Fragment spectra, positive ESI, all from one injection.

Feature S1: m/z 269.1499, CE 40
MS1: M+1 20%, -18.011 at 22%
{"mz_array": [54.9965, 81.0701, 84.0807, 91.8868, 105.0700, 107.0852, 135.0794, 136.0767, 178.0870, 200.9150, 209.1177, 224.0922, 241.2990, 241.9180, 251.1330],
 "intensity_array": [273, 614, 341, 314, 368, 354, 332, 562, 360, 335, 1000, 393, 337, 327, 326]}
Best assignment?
Mass differences fit C2H7N to 224.0922, C3H9NO2 to 178.0870. Tentative composition C13H21N2O4+. RT 193 s.

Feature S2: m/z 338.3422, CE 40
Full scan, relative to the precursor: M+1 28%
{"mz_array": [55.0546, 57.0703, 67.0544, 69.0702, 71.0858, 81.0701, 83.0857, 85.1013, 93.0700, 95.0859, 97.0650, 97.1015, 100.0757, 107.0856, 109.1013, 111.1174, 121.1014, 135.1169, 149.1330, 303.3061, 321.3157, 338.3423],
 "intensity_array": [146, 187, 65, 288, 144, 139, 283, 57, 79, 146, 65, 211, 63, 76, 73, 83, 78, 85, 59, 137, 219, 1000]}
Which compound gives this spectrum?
Mass differences fit NH3 to 321.3157, H2O + NH3 to 303.3061. Likely formula C22H43NO ([M+H]+, ion C22H44NO+). Likely class: Fatty Acyls. RT 194 s.

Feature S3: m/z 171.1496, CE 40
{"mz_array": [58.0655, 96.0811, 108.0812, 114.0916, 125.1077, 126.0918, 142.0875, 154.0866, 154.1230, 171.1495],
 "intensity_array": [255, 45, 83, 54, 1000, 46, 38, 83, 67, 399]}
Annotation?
Mass differences fit C2H6O to 125.1077. Likely formula C9H18N2O ([M+H]+, ion C9H19N2O+). The spectrum may be mixed. RT 194 s.

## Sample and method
Acquired on: Thermo Q Exactive HF-X Orbitrap
Study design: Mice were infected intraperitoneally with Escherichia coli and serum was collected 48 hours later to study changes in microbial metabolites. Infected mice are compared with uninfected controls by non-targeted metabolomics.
Method: positive ion data-dependent MS/MS
Run type: pooled QC
This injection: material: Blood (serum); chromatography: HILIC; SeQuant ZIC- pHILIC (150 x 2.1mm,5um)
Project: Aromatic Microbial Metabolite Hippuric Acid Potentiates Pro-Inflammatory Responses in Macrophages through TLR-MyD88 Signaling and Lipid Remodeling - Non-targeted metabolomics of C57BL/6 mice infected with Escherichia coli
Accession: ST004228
